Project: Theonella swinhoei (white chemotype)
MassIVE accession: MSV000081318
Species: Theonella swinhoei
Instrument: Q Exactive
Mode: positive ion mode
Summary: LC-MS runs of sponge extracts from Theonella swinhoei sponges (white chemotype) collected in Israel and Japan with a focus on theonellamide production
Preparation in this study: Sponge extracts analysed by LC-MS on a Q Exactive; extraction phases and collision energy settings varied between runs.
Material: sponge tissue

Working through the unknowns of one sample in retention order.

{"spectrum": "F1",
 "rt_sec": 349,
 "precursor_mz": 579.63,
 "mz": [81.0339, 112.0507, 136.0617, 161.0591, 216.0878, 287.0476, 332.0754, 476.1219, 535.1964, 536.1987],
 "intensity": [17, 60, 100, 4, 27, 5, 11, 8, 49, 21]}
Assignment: Fragments with one fitting formula: 112.0507 C4H6N3O+, 81.0339 C5H5O+.

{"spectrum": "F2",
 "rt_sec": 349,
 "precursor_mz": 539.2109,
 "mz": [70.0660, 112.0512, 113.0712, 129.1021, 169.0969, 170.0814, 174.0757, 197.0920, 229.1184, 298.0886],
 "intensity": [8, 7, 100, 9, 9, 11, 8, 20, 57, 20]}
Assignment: Fragments with one fitting formula: 170.0814 C8H12NO3+, 113.0712 C5H9N2O+.

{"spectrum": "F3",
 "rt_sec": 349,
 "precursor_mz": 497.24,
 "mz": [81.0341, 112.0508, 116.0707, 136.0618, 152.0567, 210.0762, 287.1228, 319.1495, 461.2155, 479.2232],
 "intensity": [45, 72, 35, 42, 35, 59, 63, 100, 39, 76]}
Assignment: Fragments with one fitting formula: 116.0707 C5H10NO2+, 112.0508 C4H6N3O+, 81.0341 C5H5O+.

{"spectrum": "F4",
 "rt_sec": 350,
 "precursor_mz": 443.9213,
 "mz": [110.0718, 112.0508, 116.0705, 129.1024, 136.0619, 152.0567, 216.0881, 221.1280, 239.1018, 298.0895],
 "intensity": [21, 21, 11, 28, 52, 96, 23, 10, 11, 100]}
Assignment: Fragments with one fitting formula: 136.0619 C5H6N5+, 129.1024 C6H13N2O+, 116.0705 C5H10NO2+, 112.0508 C4H6N3O+, 110.0718 C5H8N3+. Possible markers: 136.0619 (protonated adenine), 110.0718 (histidine immonium).

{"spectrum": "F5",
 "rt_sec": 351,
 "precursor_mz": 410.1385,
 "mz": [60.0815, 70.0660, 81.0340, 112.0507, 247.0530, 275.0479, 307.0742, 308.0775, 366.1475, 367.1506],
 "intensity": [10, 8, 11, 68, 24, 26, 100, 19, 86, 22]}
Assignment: Fragments with one fitting formula: 112.0507 C4H6N3O+, 81.0340 C5H5O+, 60.0815 C3H10N+.

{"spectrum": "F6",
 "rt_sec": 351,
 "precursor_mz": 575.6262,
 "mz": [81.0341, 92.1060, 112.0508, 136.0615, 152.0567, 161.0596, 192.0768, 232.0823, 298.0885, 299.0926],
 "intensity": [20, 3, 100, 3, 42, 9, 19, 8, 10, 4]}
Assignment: Fragments with one fitting formula: 112.0508 C4H6N3O+, 81.0341 C5H5O+.

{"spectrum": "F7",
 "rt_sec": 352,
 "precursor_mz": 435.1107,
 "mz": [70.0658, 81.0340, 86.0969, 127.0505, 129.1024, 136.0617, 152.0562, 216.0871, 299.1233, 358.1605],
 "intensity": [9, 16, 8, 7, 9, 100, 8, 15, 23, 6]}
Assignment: Fragments with one fitting formula: 129.1024 C6H13N2O+, 127.0505 C5H7N2O2+, 86.0969 C5H12N+, 81.0340 C5H5O+, 70.0658 C4H8N+.

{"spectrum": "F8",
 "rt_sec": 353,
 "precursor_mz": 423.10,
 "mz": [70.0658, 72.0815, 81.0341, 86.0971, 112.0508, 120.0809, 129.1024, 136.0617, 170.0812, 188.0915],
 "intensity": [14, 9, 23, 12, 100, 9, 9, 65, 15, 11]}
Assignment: Fragments with one fitting formula: 129.1024 C6H13N2O+, 120.0809 C8H10N+, 112.0508 C4H6N3O+, 86.0971 C5H12N+, 81.0341 C5H5O+, 72.0815 C4H10N+, 70.0658 C4H8N+.

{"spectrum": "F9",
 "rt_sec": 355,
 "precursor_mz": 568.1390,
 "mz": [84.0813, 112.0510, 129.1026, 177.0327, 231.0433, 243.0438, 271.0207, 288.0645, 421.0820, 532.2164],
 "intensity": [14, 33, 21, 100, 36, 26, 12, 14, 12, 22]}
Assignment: Fragments with one fitting formula: 129.1026 C6H13N2O+, 112.0510 C4H6N3O+, 84.0813 C5H10N+.

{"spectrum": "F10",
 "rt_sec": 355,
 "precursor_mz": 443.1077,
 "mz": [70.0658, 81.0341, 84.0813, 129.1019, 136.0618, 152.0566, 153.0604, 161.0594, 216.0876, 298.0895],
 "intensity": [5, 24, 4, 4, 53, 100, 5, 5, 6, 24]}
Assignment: Fragments with one fitting formula: 81.0341 C5H5O+, 70.0658 C4H8N+.

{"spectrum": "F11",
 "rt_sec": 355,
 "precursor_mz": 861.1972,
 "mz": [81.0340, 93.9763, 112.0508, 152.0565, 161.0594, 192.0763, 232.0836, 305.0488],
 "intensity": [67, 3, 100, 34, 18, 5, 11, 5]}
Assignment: Fragments with one fitting formula: 112.0508 C4H6N3O+, 81.0340 C5H5O+.

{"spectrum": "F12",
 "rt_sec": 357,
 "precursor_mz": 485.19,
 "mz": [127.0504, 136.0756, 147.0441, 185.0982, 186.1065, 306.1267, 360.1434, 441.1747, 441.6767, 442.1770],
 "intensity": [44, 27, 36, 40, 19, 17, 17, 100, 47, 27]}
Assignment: Fragments with one fitting formula: 127.0504 C5H7N2O2+.

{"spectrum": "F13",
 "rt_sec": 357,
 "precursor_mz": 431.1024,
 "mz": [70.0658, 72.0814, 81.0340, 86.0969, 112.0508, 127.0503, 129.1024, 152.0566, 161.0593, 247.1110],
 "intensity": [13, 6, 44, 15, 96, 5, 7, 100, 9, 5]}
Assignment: Fragments with one fitting formula: 129.1024 C6H13N2O+, 112.0508 C4H6N3O+, 86.0969 C5H12N+, 81.0340 C5H5O+, 72.0814 C4H10N+, 70.0658 C4H8N+.

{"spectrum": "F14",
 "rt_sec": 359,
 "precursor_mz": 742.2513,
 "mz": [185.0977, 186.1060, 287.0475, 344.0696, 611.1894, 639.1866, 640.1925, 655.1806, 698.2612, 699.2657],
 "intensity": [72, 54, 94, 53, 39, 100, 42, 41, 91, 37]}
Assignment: No confident match or formula.

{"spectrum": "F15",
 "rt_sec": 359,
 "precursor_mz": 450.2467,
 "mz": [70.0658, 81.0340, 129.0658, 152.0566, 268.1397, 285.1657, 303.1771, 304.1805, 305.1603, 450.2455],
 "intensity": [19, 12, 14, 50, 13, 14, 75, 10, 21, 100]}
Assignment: Fragments with one fitting formula: 129.0658 C5H9N2O2+, 81.0340 C5H5O+, 70.0658 C4H8N+. Possible markers: 70.0658 (proline immonium).

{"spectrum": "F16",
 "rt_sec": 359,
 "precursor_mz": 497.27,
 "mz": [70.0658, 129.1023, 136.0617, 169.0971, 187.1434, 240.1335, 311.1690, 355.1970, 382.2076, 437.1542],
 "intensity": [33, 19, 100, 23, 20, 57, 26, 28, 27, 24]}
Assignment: Fragments with one fitting formula: 129.1023 C6H13N2O+, 70.0658 C4H8N+. Possible markers: 70.0658 (proline immonium).

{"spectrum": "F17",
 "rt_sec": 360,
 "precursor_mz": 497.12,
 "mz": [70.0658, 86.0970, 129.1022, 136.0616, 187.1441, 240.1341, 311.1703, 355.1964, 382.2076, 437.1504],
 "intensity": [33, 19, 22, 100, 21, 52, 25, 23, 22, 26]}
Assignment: Fragments with one fitting formula: 86.0970 C5H12N+, 70.0658 C4H8N+. Possible markers: 70.0658 (proline immonium).

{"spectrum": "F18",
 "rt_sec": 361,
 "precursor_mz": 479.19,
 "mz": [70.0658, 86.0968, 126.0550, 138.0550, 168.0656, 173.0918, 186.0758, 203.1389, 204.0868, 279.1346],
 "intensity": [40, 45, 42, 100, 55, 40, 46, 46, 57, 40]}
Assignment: Fragments with one fitting formula: 126.0550 C6H8NO2+, 86.0968 C5H12N+, 70.0658 C4H8N+. Possible markers: 86.0968 (leucine or isoleucine immonium), 70.0658 (proline immonium).

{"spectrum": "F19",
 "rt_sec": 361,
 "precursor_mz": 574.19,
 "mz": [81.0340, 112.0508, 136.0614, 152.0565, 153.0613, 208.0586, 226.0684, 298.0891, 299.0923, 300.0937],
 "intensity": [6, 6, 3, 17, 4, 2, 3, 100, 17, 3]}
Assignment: Fragments with one fitting formula: 112.0508 C4H6N3O+, 81.0340 C5H5O+.

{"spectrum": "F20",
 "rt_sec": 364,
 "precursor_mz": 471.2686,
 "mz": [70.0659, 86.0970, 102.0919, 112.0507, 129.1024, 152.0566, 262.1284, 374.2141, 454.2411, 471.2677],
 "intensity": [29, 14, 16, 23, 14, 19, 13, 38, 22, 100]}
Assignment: Fragments with one fitting formula: 129.1024 C6H13N2O+, 112.0507 C4H6N3O+, 102.0919 C5H12NO+, 86.0970 C5H12N+, 70.0659 C4H8N+. Possible markers: 86.0970 (leucine or isoleucine immonium), 70.0659 (proline immonium).

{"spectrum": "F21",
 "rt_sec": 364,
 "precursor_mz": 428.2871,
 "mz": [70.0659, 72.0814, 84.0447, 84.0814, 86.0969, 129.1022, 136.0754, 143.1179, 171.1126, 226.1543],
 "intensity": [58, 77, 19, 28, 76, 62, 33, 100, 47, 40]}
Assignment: Fragments with one fitting formula: 86.0969 C5H12N+, 84.0814 C5H10N+, 84.0447 C4H6NO+, 72.0814 C4H10N+, 70.0659 C4H8N+. Possible markers: 86.0969 (leucine or isoleucine immonium), 84.0814 (lysine or pipecolate immonium), 84.0447 (glutamate or glutamine fragment).

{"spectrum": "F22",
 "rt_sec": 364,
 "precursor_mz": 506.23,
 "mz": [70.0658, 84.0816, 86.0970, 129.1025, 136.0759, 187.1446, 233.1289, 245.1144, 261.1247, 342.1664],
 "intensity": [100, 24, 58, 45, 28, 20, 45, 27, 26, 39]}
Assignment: Fragments with one fitting formula: 136.0759 C8H10NO+, 129.1025 C6H13N2O+, 86.0970 C5H12N+, 84.0816 C5H10N+, 70.0658 C4H8N+. Possible markers: 136.0759 (tyrosine immonium), 86.0970 (leucine or isoleucine immonium), 84.0816 (lysine or pipecolate immonium).

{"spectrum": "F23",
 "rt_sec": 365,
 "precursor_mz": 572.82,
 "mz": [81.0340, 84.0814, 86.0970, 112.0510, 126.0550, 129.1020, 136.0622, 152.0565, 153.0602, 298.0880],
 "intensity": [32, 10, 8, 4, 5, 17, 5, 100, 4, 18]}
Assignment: Fragments with one fitting formula: 136.0622 C5H6N5+, 86.0970 C5H12N+, 84.0814 C5H10N+, 81.0340 C5H5O+.

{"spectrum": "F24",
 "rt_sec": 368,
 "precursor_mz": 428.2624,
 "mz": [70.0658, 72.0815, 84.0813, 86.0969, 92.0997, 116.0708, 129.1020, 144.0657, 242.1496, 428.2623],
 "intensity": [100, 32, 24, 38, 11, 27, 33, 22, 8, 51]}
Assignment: Fragments with one fitting formula: 144.0657 C6H10NO3+, 116.0708 C5H10NO2+, 86.0969 C5H12N+, 84.0813 C5H10N+, 72.0815 C4H10N+, 70.0658 C4H8N+. Possible markers: 86.0969 (leucine or isoleucine immonium), 84.0813 (lysine or pipecolate immonium), 70.0658 (proline immonium).

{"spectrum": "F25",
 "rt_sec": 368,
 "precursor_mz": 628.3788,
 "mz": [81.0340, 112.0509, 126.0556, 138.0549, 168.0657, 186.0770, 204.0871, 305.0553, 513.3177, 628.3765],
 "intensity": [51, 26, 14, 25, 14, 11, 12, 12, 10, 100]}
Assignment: Fragments with one fitting formula: 126.0556 C6H8NO2+, 112.0509 C4H6N3O+, 81.0340 C5H5O+.

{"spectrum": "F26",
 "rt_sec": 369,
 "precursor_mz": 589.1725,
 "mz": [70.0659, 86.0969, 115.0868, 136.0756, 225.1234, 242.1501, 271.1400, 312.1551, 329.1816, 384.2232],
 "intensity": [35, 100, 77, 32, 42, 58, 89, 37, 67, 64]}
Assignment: Fragments with one fitting formula: 115.0868 C5H11N2O+, 86.0969 C5H12N+, 70.0659 C4H8N+. Possible markers: 86.0969 (leucine or isoleucine immonium), 70.0659 (proline immonium).

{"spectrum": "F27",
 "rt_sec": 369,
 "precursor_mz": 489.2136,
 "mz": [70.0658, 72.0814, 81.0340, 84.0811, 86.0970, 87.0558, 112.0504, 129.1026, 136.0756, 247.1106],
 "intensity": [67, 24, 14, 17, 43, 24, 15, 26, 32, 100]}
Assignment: Fragments with one fitting formula: 129.1026 C6H13N2O+, 112.0504 C4H6N3O+, 87.0558 C3H7N2O+, 86.0970 C5H12N+, 84.0811 C5H10N+, 81.0340 C5H5O+, 72.0814 C4H10N+, 70.0658 C4H8N+. Possible markers: 86.0970 (leucine or isoleucine immonium), 84.0811 (lysine or pipecolate immonium), 70.0658 (proline immonium).

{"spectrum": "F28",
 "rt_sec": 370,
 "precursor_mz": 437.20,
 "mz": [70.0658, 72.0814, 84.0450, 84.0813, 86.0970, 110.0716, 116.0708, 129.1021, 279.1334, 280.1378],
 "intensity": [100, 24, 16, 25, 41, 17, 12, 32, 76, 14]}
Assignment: Fragments with one fitting formula: 116.0708 C5H10NO2+, 110.0716 C5H8N3+, 86.0970 C5H12N+, 84.0813 C5H10N+, 84.0450 C4H6NO+, 72.0814 C4H10N+, 70.0658 C4H8N+. Possible markers: 110.0716 (histidine immonium), 86.0970 (leucine or isoleucine immonium), 84.0813 (lysine or pipecolate immonium).

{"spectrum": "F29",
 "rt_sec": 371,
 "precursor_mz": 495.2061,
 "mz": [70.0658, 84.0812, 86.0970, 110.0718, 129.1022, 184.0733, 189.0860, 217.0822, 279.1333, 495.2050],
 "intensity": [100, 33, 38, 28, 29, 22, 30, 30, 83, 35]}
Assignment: Fragments with one fitting formula: 110.0718 C5H8N3+, 86.0970 C5H12N+, 84.0812 C5H10N+, 70.0658 C4H8N+. Possible markers: 110.0718 (histidine immonium), 84.0812 (lysine or pipecolate immonium), 70.0658 (proline immonium).

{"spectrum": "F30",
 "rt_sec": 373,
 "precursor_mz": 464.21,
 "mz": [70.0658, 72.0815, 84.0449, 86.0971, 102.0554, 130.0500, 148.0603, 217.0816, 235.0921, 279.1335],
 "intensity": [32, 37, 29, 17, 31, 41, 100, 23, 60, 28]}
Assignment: Fragments with one fitting formula: 130.0500 C5H8NO3+, 102.0554 C4H8NO2+, 86.0971 C5H12N+, 84.0449 C4H6NO+, 72.0815 C4H10N+, 70.0658 C4H8N+. Possible markers: 86.0971 (leucine or isoleucine immonium), 84.0449 (glutamate or glutamine fragment), 70.0658 (proline immonium).
